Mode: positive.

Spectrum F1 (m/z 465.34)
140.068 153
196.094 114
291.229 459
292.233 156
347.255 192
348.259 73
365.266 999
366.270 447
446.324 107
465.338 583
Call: C25H47NNaO5+; most likely C25H47NO5 as [M+Na]+. No structure assigned. The selected precursor is its M+1 isotope peak. It comes off at 341 s.

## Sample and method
Sample origin: Euphorbiaceae
Instrument: Q-Exactive Plus
Preparation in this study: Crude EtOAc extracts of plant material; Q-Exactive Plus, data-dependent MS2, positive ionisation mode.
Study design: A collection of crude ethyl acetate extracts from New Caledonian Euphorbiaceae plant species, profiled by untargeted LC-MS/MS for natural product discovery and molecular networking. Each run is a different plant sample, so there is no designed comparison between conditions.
Setting: New Caledonia
Material: plant crude extract
Method: Q-Exactive Plus, ddMS2, positive mode
Extract: ethyl acetate
Data set: New Caledonian Euphorbiaceae part1
Accession: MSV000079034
